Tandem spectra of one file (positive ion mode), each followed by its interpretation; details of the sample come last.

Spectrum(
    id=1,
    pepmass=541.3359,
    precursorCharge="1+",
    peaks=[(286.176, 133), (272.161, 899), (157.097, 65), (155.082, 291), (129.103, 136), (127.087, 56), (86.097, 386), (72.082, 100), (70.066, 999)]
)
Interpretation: Tentative composition C25H45N6O7+. The call may need more than this one scan. tR 299 s.
Peak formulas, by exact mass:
m/z 70.066 C4H8N+
m/z 72.082 C4H10N+
m/z 86.097 C5H12N+
m/z 127.087 C6H11N2O+
m/z 129.103 C6H13N2O+
m/z 155.082 C7H11N2O2+
m/z 157.097 C7H13N2O2+
m/z 272.161 C12H22N3O4+
m/z 286.176 C13H24N3O4+

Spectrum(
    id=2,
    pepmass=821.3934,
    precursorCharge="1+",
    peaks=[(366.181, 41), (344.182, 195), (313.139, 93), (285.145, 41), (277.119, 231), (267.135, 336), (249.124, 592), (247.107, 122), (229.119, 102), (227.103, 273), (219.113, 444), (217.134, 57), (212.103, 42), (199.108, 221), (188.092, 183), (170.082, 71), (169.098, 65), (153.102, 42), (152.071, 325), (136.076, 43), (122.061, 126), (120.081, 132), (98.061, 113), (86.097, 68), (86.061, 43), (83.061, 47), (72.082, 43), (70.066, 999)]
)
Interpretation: Small ions: 170.082 C8H12NO3+, 169.098 C8H13N2O2+, 152.071 C8H10NO2+, 122.061 C7H8NO+, 120.081 C8H10N+, 98.061 C5H8NO+. No formula scored well. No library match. tR 300 s.

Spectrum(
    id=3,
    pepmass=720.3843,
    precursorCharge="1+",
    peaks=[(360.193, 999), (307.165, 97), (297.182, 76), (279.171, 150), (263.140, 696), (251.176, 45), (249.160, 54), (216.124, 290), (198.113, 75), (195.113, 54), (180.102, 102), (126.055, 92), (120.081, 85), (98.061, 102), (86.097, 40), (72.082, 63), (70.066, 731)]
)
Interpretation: Small ions: 126.055 C6H8NO2+, 120.081 C8H10N+, 98.061 C5H8NO+. No formula scored well. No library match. tR 301 s.

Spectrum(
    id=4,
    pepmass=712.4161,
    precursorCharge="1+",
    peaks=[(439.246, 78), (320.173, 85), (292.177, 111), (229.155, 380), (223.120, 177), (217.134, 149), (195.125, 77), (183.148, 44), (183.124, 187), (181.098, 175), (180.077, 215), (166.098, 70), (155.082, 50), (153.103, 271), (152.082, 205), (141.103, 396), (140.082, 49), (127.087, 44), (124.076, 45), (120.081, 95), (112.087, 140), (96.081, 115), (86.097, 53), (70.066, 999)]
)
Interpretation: Small ions: 166.098 C8H12N3O+, 155.082 C7H11N2O2+, 153.103 C8H13N2O+, 152.082 C7H10N3O+, 141.103 C7H13N2O+, 120.081 C8H10N+, 112.087 C5H10N3+, 96.081 C6H10N+, 86.097 C5H12N+. No formula scored well. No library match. tR 302 s.

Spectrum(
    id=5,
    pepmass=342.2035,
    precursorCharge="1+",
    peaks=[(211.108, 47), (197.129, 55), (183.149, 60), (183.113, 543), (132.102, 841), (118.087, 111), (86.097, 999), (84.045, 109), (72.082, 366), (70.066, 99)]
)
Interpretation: Ion C16H28N3O5+, likely [M+H]+ of C16H27N3O5; structure open. Class: Carboxylic acids and derivatives. tR 302 s.
Peak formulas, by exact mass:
m/z 70.066 C4H8N+
m/z 72.082 C4H10N+
m/z 84.045 C4H6NO+
m/z 86.097 C5H12N+
m/z 118.087 C5H12NO2+
m/z 132.102 C6H14NO2+
m/z 183.113 C9H15N2O2+
m/z 197.129 C10H17N2O2+
m/z 211.108 C10H15N2O3+
Ranked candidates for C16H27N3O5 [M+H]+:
CC(C)CC(NC(=O)C(NC(=O)C1CCC(=O)N1)C(C)C)C(=O)O (in silico): 0.09
CCC(C)C(NC(=O)C(NC(=O)C1CCC(=O)N1)C(C)C)C(=O)O (in silico): 0.04
none of these: 0.87

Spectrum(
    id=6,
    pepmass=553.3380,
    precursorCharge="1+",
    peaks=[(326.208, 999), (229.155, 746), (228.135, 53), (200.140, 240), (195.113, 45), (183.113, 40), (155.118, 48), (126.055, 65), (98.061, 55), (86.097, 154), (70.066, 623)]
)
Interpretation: Tentatively CCC(C)C(NC(=O)C(N)CC(N)=O)C(=O)N1CCCC1C(=O)N1CCCC1C(=O)NC(CC(C)C)C(=O)O or a related isomer (C26H44N6O7, [M+H]+). Class: Polypeptides. A better scan would help confirm this. tR 304 s.
Peak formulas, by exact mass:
m/z 70.066 C4H8N+
m/z 86.097 C5H12N+
m/z 98.061 C5H8NO+
m/z 126.055 C6H8NO2+
m/z 155.118 C8H15N2O+
m/z 183.113 C9H15N2O2+
m/z 195.113 C10H15N2O2+
m/z 200.140 C9H18N3O2+
m/z 228.135 C10H18N3O3+
m/z 229.155 C11H21N2O3+
m/z 326.208 C16H28N3O4+
Ranked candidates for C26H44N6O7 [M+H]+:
CCC(C)C(NC(=O)C(N)CC(N)=O)C(=O)N1CCCC1C(=O)N1CCCC1C(=O)NC(CC(C)C)C(=O)O: 0.28
CCC(C)C(NC(=O)C1CCCN1C(=O)C1CCCN1C(=O)C(NC(=O)C(N)CC(N)=O)C(C)CC)C(=O)O (in silico): 0.08
none of these: 0.64

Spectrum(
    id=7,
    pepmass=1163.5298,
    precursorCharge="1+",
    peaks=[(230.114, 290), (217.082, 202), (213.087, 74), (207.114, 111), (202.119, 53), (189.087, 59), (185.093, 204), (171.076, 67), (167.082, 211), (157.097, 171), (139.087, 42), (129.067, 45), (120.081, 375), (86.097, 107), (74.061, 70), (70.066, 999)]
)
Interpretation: Small ions: 167.082 C8H11N2O2+, 157.097 C7H13N2O2+, 120.081 C8H10N+. Often a marker: 120.081 (phenylalanine immonium); isomers are possible. No formula scored well. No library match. tR 305 s.

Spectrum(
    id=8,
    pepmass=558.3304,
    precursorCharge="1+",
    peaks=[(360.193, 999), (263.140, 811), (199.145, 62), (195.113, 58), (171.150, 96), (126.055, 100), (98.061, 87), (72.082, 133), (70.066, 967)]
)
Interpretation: [M+H]+ of C29H43N5O6; probably CC(C)C(N)C(=O)NC(C(=O)N1CCCC1C(=O)N1CCCC1C(=O)NC(Cc1ccccc1)C(=O)O)C(C)C or a near isomer. tR 308 s.
Peak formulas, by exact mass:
m/z 70.066 C4H8N+
m/z 72.082 C4H10N+
m/z 98.061 C5H8NO+
m/z 126.055 C6H8NO2+
m/z 171.150 C9H19N2O+
m/z 195.113 C10H15N2O2+
m/z 199.145 C10H19N2O2+
m/z 263.140 C14H19N2O3+
m/z 360.193 C19H26N3O4+
Ranked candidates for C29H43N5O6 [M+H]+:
CC(C)C(N)C(=O)NC(C(=O)N1CCCC1C(=O)N1CCCC1C(=O)NC(Cc1ccccc1)C(=O)O)C(C)C: 0.77
none of these: 0.23

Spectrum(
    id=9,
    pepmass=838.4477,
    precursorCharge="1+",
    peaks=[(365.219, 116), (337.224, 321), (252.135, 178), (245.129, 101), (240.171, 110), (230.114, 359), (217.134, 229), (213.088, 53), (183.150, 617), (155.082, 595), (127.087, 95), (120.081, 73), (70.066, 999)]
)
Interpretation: Tentatively CCC(C)C(NC(=O)C1CCCN1C(=O)CNC(=O)C1CCCN1C(=O)C(Cc1ccccc1)NC(=O)C1CCCN1)C(=O)N1CCCC1C(=O)NC(CC(N)=O)C(=O)O or a related isomer (C41H59N9O10, [M+H]+). tR 308 s.
Peak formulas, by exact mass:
m/z 70.066 C4H8N+
m/z 120.081 C8H10N+
m/z 127.087 C6H11N2O+
m/z 155.082 C7H11N2O2+
m/z 183.150 C10H19N2O+
m/z 213.088 C9H13N2O4+
m/z 217.134 C13H17N2O+
m/z 230.114 C9H16N3O4+
m/z 240.171 C12H22N3O2+
m/z 245.129 C14H17N2O2+
m/z 252.135 C12H18N3O3+
Ranked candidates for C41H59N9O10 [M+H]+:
CCC(C)C(NC(=O)C1CCCN1C(=O)CNC(=O)C1CCCN1C(=O)C(Cc1ccccc1)NC(=O)C1CCCN1)C(=O)N1CCCC1C(=O)NC(CC(N)=O)C(=O)O: 0.42
CC(C)CC(NC(=O)C1CCCN1C(=O)CNC(=O)C1CCCN1C(=O)C(Cc1ccccc1)NC(=O)C1CCCN1)C(=O)N1CCCC1C(=O)NC(CC(N)=O)C(=O)O (in silico): 0.03
none of these: 0.55

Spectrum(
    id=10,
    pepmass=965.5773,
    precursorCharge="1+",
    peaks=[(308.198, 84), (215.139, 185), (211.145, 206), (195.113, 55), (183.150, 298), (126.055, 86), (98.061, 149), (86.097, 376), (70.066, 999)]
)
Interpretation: Small ions: 126.055 C6H8NO2+, 98.061 C5H8NO+, 86.097 C5H12N+. Often a marker: 86.097 (leucine or isoleucine immonium); isomers are possible. No formula scored well. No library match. tR 309 s.

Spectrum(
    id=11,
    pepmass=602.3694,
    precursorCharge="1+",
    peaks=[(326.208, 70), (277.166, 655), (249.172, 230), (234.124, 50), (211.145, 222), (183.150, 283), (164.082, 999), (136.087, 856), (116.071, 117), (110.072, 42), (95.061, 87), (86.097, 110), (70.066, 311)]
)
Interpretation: Small ions: 136.087 C7H10N3+, 116.071 C5H10NO2+, 95.061 C5H7N2+, 86.097 C5H12N+. No formula scored well. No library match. tR 311 s.

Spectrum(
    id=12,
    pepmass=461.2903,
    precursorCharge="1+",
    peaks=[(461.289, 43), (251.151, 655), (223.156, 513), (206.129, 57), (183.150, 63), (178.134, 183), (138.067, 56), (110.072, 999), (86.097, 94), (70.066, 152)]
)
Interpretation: Small ions: 138.067 C6H8N3O+, 110.072 C5H8N3+. Often a marker: 110.072 (histidine immonium); isomers are possible. No formula scored well. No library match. tR 313 s.

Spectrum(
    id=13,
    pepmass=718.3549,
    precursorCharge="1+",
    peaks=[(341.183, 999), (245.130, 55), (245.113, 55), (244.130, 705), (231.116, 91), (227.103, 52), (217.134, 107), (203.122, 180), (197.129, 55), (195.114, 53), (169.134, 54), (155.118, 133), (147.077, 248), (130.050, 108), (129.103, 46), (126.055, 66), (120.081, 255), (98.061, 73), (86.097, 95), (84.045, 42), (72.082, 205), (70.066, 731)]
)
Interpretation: Small ions: 169.134 C9H17N2O+, 155.118 C8H15N2O+, 147.077 C5H11N2O3+, 130.050 C5H8NO3+, 126.055 C6H8NO2+, 120.081 C8H10N+. Often a marker: 120.081 (phenylalanine immonium); isomers are possible. No formula scored well. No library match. tR 313 s.

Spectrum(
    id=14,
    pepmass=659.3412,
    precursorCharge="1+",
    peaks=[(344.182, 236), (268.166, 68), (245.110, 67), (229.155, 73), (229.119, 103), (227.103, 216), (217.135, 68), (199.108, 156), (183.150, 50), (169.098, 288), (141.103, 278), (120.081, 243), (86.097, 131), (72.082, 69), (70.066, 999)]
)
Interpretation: Tentative composition C32H47N6O9+. tR 313 s.
Peak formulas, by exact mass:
m/z 70.066 C4H8N+
m/z 72.082 C4H10N+
m/z 86.097 C5H12N+
m/z 120.081 C8H10N+
m/z 141.103 C7H13N2O+
m/z 169.098 C8H13N2O2+
m/z 183.150 C10H19N2O+
m/z 199.108 C9H15N2O3+
m/z 217.135 C13H17N2O+
m/z 227.103 C10H15N2O4+
m/z 229.119 C10H17N2O4+
m/z 229.155 C11H21N2O3+
m/z 245.110 C5H17N4O7+
m/z 268.166 C13H22N3O3+
m/z 344.182 C15H26N3O6+

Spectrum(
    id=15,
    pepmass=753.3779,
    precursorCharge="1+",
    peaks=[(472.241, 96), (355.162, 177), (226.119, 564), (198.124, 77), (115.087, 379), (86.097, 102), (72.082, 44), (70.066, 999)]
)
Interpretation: Ion C33H53N8O12+, likely [M+H]+ of C33H52N8O12; structure open. tR 315 s.
Peak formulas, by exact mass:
m/z 70.066 C4H8N+
m/z 72.082 C4H10N+
m/z 86.097 C5H12N+
m/z 115.087 C5H11N2O+
m/z 198.124 C9H16N3O2+
m/z 226.119 C10H16N3O3+
Ranked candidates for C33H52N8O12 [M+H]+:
CC(C)CC(NC(=O)CNC(=O)C1CCC(=O)N1)C(=O)N1CCCC1C(=O)NC(CCC(N)=O)C(=O)NC(CCC(=O)O)C(=O)NC(C(=O)O)C(C)C (in silico): 0.06
CCC(C)C(NC(=O)CNC(=O)C1CCC(=O)N1)C(=O)N1CCCC1C(=O)NC(CCC(N)=O)C(=O)NC(CCC(=O)O)C(=O)NC(C(=O)O)C(C)C (in silico): 0.04
none of these: 0.90

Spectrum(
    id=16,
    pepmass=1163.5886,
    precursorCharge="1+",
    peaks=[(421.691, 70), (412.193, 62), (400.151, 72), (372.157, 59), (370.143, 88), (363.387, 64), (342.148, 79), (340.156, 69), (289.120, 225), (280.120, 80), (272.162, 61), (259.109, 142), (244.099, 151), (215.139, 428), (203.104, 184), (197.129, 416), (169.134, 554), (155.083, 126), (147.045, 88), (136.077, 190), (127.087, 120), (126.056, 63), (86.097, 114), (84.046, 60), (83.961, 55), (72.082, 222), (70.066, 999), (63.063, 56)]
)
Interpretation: Small ions: 169.134 C9H17N2O+, 127.087 C6H11N2O+, 126.056 C6H8NO2+. No formula scored well. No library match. tR 317 s.

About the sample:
Sample origin: Akkermansia muciniphila
MS platform: Q Exactive
Strain: ATCC BAA-835
Time: 6 h
Method: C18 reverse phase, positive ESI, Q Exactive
Extract: methanol-water 1:1
Treatment: no chemical mixture (control)
Data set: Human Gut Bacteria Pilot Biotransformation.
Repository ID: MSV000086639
